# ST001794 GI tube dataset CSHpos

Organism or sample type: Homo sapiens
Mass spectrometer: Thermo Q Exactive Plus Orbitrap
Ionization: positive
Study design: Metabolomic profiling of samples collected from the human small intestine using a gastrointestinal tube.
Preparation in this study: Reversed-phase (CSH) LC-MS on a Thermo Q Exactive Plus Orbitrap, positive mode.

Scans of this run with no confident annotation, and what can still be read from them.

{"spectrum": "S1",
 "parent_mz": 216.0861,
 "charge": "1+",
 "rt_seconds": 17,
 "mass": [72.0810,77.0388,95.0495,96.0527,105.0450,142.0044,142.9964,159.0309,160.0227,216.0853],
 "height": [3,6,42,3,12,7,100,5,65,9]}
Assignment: Precursor loses C4H8 to 160.0227. By mass alone: 105.0450 C6H5N2+, 95.0495 C6H7O+, 77.0388 C6H5+.

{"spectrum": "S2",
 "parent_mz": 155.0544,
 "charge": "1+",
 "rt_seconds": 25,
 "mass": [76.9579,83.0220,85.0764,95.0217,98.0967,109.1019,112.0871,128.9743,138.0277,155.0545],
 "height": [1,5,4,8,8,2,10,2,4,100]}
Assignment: Composition C3H8N4NaO2+; not identified further.

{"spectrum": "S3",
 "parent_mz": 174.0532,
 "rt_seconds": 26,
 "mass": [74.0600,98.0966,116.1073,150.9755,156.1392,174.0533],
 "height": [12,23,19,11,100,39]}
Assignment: Composition C8H9NNaO2+; not identified further. Another ion of the same compound would help confirm this.

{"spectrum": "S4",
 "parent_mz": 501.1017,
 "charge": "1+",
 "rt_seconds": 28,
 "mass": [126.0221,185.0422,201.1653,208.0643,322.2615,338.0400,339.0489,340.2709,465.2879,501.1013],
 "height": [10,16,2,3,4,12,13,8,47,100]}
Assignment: Composition C22H22NaO12+; not identified further.

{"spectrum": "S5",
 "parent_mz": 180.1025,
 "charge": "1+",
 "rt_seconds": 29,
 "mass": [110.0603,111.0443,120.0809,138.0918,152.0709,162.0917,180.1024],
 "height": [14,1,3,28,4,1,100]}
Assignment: Likely phenacetin, CCOc1ccc(NC(C)=O)cc1 (C10H13NO2, [M+H]+).
Assigned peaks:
  110.0603: C6H8NO+ (loss of C4H6O)
  120.0809: C8H10N+ (loss of C2H4O2)
  138.0918: C8H12NO+ (loss of C2H2O)
  152.0709: C8H10NO2+ (loss of C2H4)
  180.1024: C10H14NO2+ (precursor)
Candidates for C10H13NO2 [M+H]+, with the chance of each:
  phenacetin, CCOc1ccc(NC(C)=O)cc1, p=74%
  other, p=26%

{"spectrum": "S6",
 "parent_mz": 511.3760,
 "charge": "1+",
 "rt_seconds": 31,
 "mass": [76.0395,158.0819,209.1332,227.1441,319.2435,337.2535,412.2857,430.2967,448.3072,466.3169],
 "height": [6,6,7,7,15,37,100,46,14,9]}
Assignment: Likely formula C28H47NO6 ([M+NH4]+, ion C28H51N2O6+).
Assigned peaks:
  76.0395: C2H6NO2+
  158.0819: C7H12NO3+
  209.1332: C16H17+
  227.1441: C16H19O+
  412.2857: C26H38NO3+ (loss of C2H13NO3)
  430.2967: C26H40NO4+ (loss of C2H11NO2)
  448.3072: C26H42NO5+ (loss of C2H9NO)
  466.3169: C26H44NO6+ (loss of C2H7N)
Candidates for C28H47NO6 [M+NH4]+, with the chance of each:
  CCOC(=O)CNC(=O)CCC(C)C1CCC2C3C(O)CC4CC(O)CCC4(C)C3CC(O)C12C, p=30%
  other, p=70%

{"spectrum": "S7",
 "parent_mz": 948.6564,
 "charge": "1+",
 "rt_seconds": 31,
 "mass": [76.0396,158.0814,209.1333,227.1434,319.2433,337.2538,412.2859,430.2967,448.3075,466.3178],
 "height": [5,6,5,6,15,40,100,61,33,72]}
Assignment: Tentatively glycocholic acid, CC(CCC(=O)NCC(=O)O)C1CCC2C3C(O)CC4CC(O)CCC4(C)C3CC(O)C12C (C26H43NO6, [2M+NH4]+). Another ion of the same compound would help confirm this.
Assigned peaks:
  76.0396: C2H6NO2+
  158.0814: C7H12NO3+
  209.1333: C16H17+
  227.1434: C16H19O+
  319.2433: C24H31+
  337.2538: C24H33O+
  412.2859: C26H38NO3+
  430.2967: C26H40NO4+
  448.3075: C26H42NO5+
  466.3178: C26H44NO6+

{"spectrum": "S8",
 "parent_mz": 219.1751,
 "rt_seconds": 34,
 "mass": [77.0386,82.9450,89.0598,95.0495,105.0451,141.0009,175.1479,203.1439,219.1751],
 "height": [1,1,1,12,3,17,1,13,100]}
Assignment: Likely formula C15H22O ([M+H]+, ion C15H23O+).
Assigned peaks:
  77.0386: C6H5+
  95.0495: C6H7O+
  203.1439: C14H19O+ (loss of CH4)
  219.1751: C15H23O+ (precursor)

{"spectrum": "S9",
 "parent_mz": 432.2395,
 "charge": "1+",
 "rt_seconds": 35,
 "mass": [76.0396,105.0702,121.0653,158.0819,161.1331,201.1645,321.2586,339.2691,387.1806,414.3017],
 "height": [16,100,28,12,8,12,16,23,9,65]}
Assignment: Likely formula C24H30O6 ([M+NH4]+, ion C24H34NO6+). A better scan would help confirm this.
Assigned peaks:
  105.0702: C8H9+
  121.0653: C8H9O+
  158.0819: C7H12NO3+
  161.1331: C12H17+
  201.1645: C15H21+
  387.1806: C22H27O6+ (loss of C2H7N)

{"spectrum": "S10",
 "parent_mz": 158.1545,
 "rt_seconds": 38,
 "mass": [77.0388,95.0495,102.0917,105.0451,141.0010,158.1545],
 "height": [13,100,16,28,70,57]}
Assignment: Best ion formula, uncertain: C9H20NO+. A better scan would help confirm this. Much of the strong signal is not assigned to this ion.

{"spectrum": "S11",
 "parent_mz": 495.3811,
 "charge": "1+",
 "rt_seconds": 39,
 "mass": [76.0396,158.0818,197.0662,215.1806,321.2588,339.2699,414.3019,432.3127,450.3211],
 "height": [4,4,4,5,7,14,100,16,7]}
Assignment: Likely formula C28H47NO5 ([M+NH4]+, ion C28H51N2O5+). Class: Steroids and steroid derivatives.
Assigned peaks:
  76.0396: C2H6NO2+
  215.1806: C16H23+
  414.3019: C26H40NO3+ (loss of C2H11NO2)
  432.3127: C26H42NO4+ (loss of C2H9NO)
Candidates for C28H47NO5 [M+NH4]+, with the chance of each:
  CCOC(=O)CNC(=O)CCC(C)C1CCC2C3CCC4CC(O)CCC4(C)C3CC(O)C12C, p=6%
  CCOC(=O)CNC(=O)CCC(C)C1CCC2C3C(O)CC4CC(O)CCC4(C)C3CCC12C, p=6%
  CCOC1CCC2(C)C(C1)CC(O)C1C2CCC2(C)C(C(C)CCC(=O)NCC(=O)O)CCC12 (in silico), p=3%
  other, p=85%

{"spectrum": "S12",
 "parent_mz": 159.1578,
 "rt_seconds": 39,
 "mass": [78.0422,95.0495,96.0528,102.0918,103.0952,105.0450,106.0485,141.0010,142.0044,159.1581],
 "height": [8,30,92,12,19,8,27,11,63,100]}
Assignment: Best ion formula, uncertain: C9H20NO+. What was isolated is the M+1 isotope of that ion.

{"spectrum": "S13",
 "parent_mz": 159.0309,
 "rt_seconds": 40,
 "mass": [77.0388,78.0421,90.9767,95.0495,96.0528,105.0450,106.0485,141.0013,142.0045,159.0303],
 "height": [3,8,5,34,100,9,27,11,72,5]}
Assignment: Composition C6H8NO2S+; not identified further. What was isolated is the M+1 isotope of that ion.

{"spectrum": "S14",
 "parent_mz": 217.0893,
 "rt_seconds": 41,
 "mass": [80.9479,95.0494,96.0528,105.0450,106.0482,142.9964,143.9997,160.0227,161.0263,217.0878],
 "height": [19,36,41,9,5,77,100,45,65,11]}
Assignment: Precursor loses C4H8 to 161.0263. By mass alone: 95.0494 C6H7O+.

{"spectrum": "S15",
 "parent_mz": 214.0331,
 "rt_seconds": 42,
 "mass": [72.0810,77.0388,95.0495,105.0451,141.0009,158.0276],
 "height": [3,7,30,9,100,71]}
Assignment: Not annotated.

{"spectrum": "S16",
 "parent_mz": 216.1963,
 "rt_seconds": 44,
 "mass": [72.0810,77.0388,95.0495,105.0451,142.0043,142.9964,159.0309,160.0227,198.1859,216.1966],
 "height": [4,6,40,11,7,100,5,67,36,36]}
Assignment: Best ion formula, uncertain: C12H26NO2+. Much of the strong signal is not assigned to this ion.

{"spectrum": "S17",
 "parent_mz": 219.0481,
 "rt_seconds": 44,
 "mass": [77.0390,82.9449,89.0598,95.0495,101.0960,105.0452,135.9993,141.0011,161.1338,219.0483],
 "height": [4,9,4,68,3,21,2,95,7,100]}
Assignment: Likely Diphenylsulfone, O=S(=O)(c1ccccc1)c1ccccc1 (C12H10O2S, [M+H]+).
Assigned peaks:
  95.0495: C6H7O+
  141.0011: C6H5O2S+ (loss of C6H6)
  219.0483: C12H11O2S+ (precursor)
Candidates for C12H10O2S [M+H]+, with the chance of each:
  Diphenylsulfone, O=S(=O)(c1ccccc1)c1ccccc1, p=88%
  other, p=12%

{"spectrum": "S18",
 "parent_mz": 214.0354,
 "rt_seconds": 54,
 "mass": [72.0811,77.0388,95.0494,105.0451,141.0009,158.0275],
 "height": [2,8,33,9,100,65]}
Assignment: Unknown.

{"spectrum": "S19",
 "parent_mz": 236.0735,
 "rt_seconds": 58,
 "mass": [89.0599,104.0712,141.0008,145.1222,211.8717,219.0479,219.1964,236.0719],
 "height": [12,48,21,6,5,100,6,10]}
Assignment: Precursor loses NH3 to 219.0479. By mass alone: 104.0712 C4H10NO2+. Ranked ion formulas (unconfirmed): C9H12F2NO4+ 0.18.

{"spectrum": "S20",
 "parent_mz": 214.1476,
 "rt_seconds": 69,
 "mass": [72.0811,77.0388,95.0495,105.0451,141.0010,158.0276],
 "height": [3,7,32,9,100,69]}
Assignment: Unassigned.

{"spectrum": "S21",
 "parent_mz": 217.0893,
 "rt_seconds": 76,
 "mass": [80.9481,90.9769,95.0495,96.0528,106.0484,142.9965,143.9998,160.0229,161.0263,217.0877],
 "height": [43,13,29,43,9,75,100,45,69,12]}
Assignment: Precursor loses C4H8 to 161.0263. By mass alone: 95.0495 C6H7O+.

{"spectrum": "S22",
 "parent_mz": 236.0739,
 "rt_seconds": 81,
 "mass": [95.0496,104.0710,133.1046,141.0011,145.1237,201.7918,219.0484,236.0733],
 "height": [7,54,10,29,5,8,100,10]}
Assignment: Precursor loses NH3 to 219.0484. By mass alone: 104.0710 C4H10NO2+, 95.0496 C6H7O+.

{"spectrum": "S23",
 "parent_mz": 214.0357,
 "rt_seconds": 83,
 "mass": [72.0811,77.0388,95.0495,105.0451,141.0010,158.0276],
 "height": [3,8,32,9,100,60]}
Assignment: Not annotated.

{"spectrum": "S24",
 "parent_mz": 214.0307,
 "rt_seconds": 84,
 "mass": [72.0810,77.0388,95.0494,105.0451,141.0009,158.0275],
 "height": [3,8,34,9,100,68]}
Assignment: Ranked ion formulas (unconfirmed): C7H13KNO2S+ 0.20.

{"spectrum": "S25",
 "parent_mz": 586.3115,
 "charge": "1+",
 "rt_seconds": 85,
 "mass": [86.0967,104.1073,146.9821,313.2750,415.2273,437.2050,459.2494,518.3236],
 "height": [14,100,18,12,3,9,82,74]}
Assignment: By mass alone: 104.1073 C5H14NO+, 86.0967 C5H12N+.

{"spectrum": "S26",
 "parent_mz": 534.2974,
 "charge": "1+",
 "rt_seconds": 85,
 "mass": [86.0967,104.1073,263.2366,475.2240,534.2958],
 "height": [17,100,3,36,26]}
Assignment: Probably LPC 16:0, C24H50NO7P, as [M+K]+.
Assigned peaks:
  86.0967: C5H12N+
  104.1073: C5H14NO+
  475.2240: C21H41KO7P+ (loss of C3H9N)
  534.2958: C24H50KNO7P+ (precursor)

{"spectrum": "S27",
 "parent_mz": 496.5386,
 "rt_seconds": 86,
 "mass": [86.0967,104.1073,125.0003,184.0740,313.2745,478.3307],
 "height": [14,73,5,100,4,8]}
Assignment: By mass alone: 104.1073 C5H14NO+, 86.0967 C5H12N+.

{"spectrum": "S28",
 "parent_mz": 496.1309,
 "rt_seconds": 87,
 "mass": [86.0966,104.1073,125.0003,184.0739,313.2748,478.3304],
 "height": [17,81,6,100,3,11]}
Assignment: By mass alone: 104.1073 C5H14NO+, 86.0966 C5H12N+. Ranked ion formulas (unconfirmed): C24H28Cl2NO6+ 0.14.

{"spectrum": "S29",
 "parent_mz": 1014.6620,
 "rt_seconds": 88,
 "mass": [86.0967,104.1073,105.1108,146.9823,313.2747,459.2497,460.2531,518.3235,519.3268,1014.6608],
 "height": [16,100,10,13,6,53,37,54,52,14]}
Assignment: Composition C48H100N2NaO14P2+; not identified further. What was isolated is the M+1 isotope of that ion.

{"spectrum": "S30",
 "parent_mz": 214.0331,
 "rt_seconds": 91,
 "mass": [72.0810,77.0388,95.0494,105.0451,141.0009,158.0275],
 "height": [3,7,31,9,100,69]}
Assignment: Unassigned.

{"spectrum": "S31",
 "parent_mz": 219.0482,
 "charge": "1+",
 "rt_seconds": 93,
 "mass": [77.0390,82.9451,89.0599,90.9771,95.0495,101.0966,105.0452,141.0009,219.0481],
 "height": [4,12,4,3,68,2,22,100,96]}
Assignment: Likely Diphenylsulfone, O=S(=O)(c1ccccc1)c1ccccc1 (C12H10O2S, [M+H]+).
Assigned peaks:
  95.0495: C6H7O+
  141.0009: C6H5O2S+ (loss of C6H6)
  219.0481: C12H11O2S+ (precursor)
Candidates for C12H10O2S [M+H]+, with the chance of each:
  Diphenylsulfone, O=S(=O)(c1ccccc1)c1ccccc1, p=89%
  other, p=11%

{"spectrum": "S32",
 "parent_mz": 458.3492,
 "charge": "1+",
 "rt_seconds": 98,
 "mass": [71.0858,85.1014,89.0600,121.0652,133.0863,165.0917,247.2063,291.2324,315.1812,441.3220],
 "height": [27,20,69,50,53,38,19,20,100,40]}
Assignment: Tentatively CCCCCCCCCc1ccc(OCCOCCOCCOCCOCCO)cc1 or a related isomer (C25H44O6, [M+NH4]+).
Assigned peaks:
  71.0858: C5H11+
  85.1014: C6H13+
  121.0652: C8H9O+
  165.0917: C10H13O2+
  247.2063: C17H27O+
  315.1812: C16H27O6+
  441.3220: C25H45O6+ (loss of NH3)
Candidates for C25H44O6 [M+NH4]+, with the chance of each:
  CCCCCCC(C)(C)c1ccc(OCCOCCOCCOCCOCCO)cc1, p=28%
  CCCCCCCCCc1ccc(OCCOCCOCCOCCOCCO)cc1, p=14%
  other, p=58%

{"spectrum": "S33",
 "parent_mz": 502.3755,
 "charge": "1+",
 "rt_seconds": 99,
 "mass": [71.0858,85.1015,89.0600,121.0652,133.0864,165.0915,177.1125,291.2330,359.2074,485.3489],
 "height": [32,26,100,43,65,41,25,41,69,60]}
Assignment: Tentatively CCCCCCCCCc1ccc(OCCOCCOCCOCCOCCOCCO)cc1 or a related isomer (C27H48O7, [M+NH4]+).
Assigned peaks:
  71.0858: C5H11+
  85.1015: C6H13+
  121.0652: C8H9O+
  165.0915: C10H13O2+
  359.2074: C18H31O7+
  485.3489: C27H49O7+ (loss of NH3)
Candidates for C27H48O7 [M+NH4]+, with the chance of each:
  CCCCCCC(C)(C)c1ccc(OCCOCCOCCOCCOCCOCCO)cc1, p=21%
  CCCCCCCCCc1ccc(OCCOCCOCCOCCOCCOCCO)cc1, p=14%
  other, p=65%

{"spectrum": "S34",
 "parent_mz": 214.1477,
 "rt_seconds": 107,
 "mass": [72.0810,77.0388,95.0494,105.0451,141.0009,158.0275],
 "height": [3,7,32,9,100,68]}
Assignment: No annotation.
